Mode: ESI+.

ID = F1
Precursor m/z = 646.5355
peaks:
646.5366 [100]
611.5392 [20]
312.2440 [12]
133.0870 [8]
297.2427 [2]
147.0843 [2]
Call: Tentative composition C38H73NNaO5+. Another ion of the same compound would help confirm this. Elutes at 647 s.
Peaks:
  297.2427 C18H33O3+
  646.5366 C38H73NNaO5+ precursor

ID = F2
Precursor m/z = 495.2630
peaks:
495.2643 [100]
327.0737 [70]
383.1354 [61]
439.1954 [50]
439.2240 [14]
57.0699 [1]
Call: Tentative composition C30H40O4P+. May be an in-source fragment. Much of the strong signal is not assigned to this ion. Elutes at 653 s.

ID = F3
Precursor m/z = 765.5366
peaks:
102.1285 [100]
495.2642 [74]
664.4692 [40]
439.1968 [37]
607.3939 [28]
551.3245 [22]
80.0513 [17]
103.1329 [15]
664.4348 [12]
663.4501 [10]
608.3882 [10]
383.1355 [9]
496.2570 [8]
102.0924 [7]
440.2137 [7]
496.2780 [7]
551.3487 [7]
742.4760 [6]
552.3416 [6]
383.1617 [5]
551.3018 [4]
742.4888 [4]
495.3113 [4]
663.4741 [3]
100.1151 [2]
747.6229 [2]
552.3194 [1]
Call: By mass alone: 102.1285 C6H16N+, 102.0924 C5H12NO+. Elutes at 656 s.

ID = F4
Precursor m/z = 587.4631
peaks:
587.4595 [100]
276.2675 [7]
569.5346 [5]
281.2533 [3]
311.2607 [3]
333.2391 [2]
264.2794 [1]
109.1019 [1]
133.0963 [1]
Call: By mass alone: 133.0963 C5H13N2O2+, 109.1019 C8H13+. Elutes at 657 s.

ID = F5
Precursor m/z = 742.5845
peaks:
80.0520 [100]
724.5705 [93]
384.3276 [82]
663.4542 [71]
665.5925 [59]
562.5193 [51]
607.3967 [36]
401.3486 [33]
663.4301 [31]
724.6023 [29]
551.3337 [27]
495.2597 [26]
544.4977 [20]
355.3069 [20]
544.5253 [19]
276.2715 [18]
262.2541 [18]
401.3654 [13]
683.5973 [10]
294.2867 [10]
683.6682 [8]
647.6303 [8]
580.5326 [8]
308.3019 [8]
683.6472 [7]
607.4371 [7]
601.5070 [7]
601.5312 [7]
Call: Tentative composition C42H80NO9+. Class: Sphingolipids. Elutes at 659 s.
Peaks:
  262.2541 C18H32N+
  384.3276 C26H42NO+
  544.4977 C32H66NO5+ (loss of C10H14O4)
  544.5253 C37H68O2+•
  562.5193 C36H68NO3+ (loss of C6H12O6)
  580.5326 C36H70NO4+ (loss of C6H10O5)
  601.5070 C35H69O7+ (loss of C7H11NO2)
  724.5705 C42H78NO8+ (loss of H2O)

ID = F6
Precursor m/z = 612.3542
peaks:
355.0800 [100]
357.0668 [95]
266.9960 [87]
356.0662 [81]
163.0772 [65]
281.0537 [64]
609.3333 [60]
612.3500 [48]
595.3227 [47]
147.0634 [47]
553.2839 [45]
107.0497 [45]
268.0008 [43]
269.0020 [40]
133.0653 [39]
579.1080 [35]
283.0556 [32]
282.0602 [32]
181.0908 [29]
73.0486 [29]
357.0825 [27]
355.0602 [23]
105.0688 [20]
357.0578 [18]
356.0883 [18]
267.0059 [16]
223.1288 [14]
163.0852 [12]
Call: Mass differences fit C3H9N to 553.2839. By mass alone: 107.0497 C7H7O+. Elutes at 666 s.

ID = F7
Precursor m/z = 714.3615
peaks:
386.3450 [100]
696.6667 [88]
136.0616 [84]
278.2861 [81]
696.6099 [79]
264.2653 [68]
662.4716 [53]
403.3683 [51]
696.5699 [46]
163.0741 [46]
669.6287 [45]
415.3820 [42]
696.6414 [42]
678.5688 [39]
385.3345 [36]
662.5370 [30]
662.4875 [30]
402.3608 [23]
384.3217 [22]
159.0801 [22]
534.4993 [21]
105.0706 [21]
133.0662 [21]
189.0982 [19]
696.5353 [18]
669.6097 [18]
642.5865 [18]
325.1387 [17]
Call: By mass alone: 105.0706 C8H9+. Elutes at 667 s.

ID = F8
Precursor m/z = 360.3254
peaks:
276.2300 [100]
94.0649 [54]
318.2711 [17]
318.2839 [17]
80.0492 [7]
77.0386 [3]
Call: Tentative composition C24H42NO+. May be an in-source fragment. Elutes at 670 s.

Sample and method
Source given for the study: unidentified soil organisms
Instrument: TripleTOF 5600
Study design: Untargeted metabolomics of soil samples was used to study how soil metabolites change under different nitrogen deposition conditions.
Sample: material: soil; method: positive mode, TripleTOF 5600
Data set: Nitrogen deposition soil samples
